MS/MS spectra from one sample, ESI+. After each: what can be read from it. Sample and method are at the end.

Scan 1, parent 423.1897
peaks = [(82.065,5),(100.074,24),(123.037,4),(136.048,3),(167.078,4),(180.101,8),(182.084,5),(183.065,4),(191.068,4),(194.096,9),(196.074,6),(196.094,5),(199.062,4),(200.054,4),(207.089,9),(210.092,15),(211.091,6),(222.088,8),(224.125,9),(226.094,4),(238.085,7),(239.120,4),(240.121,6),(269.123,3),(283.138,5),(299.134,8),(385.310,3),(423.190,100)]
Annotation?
[M+H]+ of C24H26N2O5; a weak lead is COc1cc(O)ccc1OCCNCC(O)COc1cccc2[nH]c3ccccc3c12 or something close to it. Likely class: Indoles and derivatives. Confidence 0.53. Retention 2.9 min.
Ranked candidates for C24H26N2O5 [M+H]+: COc1ccc(O)cc1OCCNCC(O)COc1cccc2[nH]c3ccccc3c12 30%; COc1cc(O)ccc1OCCNCC(O)COc1cccc2[nH]c3ccccc3c12 24%; COc1ccccc1OCCNCC(O)COc1ccc(O)c2[nH]c3ccccc3c12 5%; not listed 41%
Assigned peaks: 423.190 C24H27N2O5+ precursor; 240.121 C12H18NO4+ loss of C12H9NO; 238.085 C15H12NO2+ loss of C9H15NO3; 226.094 C10H14N2O4+•; 222.088 C12H14O4+•; 207.089 C14H11N2+; 200.054 C8H10NO5+; 199.062 C12H9NO2+•; 196.074 C13H10NO+; 194.096 C14H12N+; 191.068 C11H11O3+; 182.084 C12H10N2+•; 180.101 C10H14NO2+; 100.074 C5H10NO+; 82.065 C5H8N+

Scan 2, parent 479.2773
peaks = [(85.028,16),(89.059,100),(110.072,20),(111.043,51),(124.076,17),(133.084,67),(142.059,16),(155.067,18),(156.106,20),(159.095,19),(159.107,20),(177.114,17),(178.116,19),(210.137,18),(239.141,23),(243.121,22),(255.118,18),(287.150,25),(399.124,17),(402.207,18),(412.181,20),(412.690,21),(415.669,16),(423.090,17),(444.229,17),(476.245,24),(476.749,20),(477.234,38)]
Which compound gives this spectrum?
Fragments with one fitting formula: 111.043 C6H7O2+, 89.059 C4H9O2+, 85.028 C4H5O2+. No formula scored well. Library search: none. Retention 2.6 min.

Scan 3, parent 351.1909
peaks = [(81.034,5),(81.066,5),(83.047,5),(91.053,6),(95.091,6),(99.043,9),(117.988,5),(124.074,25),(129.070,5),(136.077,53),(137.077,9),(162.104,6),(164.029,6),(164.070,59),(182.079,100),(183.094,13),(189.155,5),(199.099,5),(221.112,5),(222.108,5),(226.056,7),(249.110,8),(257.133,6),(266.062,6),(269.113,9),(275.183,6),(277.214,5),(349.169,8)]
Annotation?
C18H27N2O5+; most likely C18H26N2O5 as [M+H]+. No structure assigned. Confidence 0.79. Retention 2.8 min.
Assigned peaks: 249.110 C14H17O4+ loss of C4H10N2O; 221.112 C8H17N2O5+ loss of C10H10; 182.079 C9H12NO3+ loss of C9H15NO2; 164.070 C9H10NO2+ loss of C9H17NO3; 129.070 C10H9+; 99.043 C5H7O2+; 91.053 C7H7+

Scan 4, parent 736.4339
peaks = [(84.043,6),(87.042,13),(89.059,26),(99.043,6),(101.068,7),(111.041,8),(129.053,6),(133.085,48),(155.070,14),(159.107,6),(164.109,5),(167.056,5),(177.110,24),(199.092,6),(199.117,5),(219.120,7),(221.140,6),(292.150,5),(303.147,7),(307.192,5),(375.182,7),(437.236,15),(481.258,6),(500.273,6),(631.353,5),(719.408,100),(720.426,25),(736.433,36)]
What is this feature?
Fragments with one fitting formula: 155.070 C8H11O3+, 133.085 C6H13O3+, 99.043 C5H7O2+, 89.059 C4H9O2+. No formula scored well. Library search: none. Retention 2.6 min.

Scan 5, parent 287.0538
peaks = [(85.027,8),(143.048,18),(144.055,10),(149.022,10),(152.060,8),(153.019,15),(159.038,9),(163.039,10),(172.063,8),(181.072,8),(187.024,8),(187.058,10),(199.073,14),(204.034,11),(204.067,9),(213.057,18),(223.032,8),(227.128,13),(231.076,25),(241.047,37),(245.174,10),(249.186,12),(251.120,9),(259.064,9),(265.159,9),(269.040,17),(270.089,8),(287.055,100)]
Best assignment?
Ion formula probably C15H11O6+. Retention 2.9 min.

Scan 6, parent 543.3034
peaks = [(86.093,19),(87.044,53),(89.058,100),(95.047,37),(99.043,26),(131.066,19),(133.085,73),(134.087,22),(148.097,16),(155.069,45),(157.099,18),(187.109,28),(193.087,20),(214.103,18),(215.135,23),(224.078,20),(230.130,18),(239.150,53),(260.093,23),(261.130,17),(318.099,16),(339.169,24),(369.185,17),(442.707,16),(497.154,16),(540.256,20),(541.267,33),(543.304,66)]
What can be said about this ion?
Fragments with one fitting formula: 155.069 C8H11O3+, 133.085 C6H13O3+, 99.043 C5H7O2+. No formula scored well. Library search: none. Retention 2.5 min.

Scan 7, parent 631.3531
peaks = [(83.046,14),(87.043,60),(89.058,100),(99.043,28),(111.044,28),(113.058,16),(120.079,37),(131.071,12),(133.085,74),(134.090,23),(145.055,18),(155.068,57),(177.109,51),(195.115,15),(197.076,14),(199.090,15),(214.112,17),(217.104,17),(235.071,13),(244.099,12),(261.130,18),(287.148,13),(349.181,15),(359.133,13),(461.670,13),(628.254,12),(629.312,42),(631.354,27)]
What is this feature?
Fragments with one fitting formula: 133.085 C6H13O3+, 111.044 C6H7O2+, 99.043 C5H7O2+, 87.043 C4H7O2+. No formula scored well. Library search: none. Retention 2.6 min.

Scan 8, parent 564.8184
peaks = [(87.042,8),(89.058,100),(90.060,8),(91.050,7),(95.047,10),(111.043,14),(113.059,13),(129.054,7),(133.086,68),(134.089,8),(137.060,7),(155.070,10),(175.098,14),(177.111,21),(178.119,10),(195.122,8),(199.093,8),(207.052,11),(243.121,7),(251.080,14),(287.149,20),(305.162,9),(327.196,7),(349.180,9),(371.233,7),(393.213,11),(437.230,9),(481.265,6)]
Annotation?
Fragments with one fitting formula: 155.070 C8H11O3+, 129.054 C6H9O3+, 113.059 C6H9O2+. No formula scored well. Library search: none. Retention 2.7 min.

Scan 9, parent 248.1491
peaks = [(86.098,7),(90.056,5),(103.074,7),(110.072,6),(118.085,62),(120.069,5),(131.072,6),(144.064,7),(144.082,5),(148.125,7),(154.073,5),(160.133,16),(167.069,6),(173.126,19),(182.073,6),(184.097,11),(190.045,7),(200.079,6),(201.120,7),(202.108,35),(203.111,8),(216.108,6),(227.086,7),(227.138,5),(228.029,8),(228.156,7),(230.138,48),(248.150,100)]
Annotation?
Mass differences fit H2O to 230.138. Fragments with one fitting formula: 144.064 C6H10NO3+, 118.085 C5H12NO2+. No formula scored well. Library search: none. Retention 2.4 min.

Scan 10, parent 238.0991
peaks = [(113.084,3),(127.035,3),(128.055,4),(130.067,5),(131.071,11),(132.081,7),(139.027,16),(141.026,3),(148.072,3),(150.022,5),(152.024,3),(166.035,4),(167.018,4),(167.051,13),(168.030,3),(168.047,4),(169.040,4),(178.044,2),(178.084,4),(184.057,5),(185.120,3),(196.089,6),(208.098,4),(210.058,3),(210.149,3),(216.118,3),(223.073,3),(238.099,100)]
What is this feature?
Composition C13H17ClNO+; not identified further. Retention 2.5 min.

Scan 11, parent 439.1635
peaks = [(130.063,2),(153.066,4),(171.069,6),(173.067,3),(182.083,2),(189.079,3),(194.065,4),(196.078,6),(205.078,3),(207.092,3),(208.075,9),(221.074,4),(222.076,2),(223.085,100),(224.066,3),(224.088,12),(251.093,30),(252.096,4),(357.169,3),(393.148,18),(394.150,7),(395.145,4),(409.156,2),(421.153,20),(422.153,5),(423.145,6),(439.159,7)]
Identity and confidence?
C22H24ClN6O2+; most likely C22H23ClN6O2 as [M+H]+. No structure assigned. This scan alone may not settle the call. Confidence 0.84. Retention 3.0 min.
Ranked candidates for C22H23ClN6O2 [M+H]+: CCCCc1nc(Cl)c(C(O)O)n1Cc1ccc(-c2ccccc2-c2nn[nH]n2)cc1 19%; CCCC(O)c1nc(Cl)c(CO)n1Cc1ccc(-c2ccccc2-c2nn[nH]n2)cc1 18%; CC(O)CCc1nc(Cl)c(CO)n1Cc1ccc(-c2ccccc2-c2nn[nH]n2)cc1 6%; not listed 57%
Assigned peaks: 439.159 C22H24ClN6O2+ precursor; 421.153 C22H22ClN6O+ loss of H2O; 251.093 C13H16ClN2O+ loss of C9H8N4O; 223.085 C14H11N2O+; 208.075 C14H10NO+

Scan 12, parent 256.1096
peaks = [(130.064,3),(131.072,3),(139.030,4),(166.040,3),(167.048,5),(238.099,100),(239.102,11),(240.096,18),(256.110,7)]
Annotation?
Ion formula probably C13H19ClNO2+. Another ion of the same compound would help confirm this. Retention 2.5 min.

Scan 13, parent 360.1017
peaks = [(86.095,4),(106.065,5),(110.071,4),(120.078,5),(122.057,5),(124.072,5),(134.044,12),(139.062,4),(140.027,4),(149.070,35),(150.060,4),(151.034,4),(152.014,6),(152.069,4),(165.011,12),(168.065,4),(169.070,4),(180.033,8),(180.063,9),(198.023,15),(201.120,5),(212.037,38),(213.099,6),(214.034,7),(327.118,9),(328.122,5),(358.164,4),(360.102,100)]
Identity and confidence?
Fragments with one fitting formula: 86.095 C5H12N+. No formula scored well. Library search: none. Retention 2.5 min.

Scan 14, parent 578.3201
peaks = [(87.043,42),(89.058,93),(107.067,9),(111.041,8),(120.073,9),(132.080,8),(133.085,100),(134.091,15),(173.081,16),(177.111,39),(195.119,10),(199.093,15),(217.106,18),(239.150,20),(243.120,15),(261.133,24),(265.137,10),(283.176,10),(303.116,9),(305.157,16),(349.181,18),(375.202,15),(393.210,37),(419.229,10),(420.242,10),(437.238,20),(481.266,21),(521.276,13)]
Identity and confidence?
Fragments with one fitting formula: 133.085 C6H13O3+, 132.080 C9H10N+, 89.058 C4H9O2+. No formula scored well. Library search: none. Retention 2.7 min.

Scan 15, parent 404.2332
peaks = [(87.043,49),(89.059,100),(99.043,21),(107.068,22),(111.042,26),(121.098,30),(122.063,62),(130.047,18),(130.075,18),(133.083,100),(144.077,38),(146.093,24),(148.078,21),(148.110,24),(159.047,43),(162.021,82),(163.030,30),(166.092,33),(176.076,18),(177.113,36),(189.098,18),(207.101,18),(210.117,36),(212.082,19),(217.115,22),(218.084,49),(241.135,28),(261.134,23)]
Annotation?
Fragments with one fitting formula: 99.043 C5H7O2+, 89.059 C4H9O2+, 87.043 C4H7O2+. No formula scored well. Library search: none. Retention 2.7 min.

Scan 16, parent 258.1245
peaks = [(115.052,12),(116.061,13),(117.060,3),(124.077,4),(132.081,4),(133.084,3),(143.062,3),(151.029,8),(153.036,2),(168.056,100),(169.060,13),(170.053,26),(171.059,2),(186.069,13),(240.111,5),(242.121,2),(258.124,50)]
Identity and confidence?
C13H21ClNO2+; most likely C13H20ClNO2 as [M+H]+. No structure assigned. Likely class: Benzene and substituted derivatives. This scan alone may not settle the call. Confidence 0.92. Retention 2.6 min.
Ranked candidates for C13H20ClNO2 [M+H]+: CC(NC(C)(C)CO)C(O)c1ccc(Cl)cc1 23%; CC(NC(C)(C)CO)C(O)c1cccc(Cl)c1 13%; not listed 64%
Assigned peaks: 258.124 C13H21ClNO2+ precursor; 168.056 C9H11ClN+ loss of C4H10O2; 116.061 C9H8+•

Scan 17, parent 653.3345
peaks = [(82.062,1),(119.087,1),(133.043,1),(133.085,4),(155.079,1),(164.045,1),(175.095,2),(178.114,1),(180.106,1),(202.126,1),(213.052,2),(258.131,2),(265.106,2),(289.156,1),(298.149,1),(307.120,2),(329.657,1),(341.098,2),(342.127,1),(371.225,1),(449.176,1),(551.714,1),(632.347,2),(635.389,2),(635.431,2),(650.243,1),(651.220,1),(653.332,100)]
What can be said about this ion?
Fragments with one fitting formula: 133.085 C6H13O3+. No formula scored well. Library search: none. Retention 2.6 min.

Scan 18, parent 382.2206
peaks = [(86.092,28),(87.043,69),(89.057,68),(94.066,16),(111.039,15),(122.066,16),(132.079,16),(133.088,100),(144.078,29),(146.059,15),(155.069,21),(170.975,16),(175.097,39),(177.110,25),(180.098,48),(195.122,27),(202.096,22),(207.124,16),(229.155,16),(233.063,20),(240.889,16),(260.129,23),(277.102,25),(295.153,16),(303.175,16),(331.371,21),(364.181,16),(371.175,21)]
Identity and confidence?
Ion formula probably C20H32NO6+. This scan alone may not settle the call. Retention 2.7 min.

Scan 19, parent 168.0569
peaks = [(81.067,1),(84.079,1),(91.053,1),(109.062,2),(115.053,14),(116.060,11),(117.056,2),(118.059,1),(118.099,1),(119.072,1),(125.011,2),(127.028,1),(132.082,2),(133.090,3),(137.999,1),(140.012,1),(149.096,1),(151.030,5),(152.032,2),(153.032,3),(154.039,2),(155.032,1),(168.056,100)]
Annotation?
Composition C9H11ClN+; not identified further. May be an in-source fragment. Retention 2.7 min.

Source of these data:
Sample origin: Homo sapiens
Acquired on: maXis
Run details: clinical group: liver cirrhosis; material: feces; method: reverse phase C18, ESI positive, maXis II; extract: methanol-water (1:1)
Project: twin study
Accession: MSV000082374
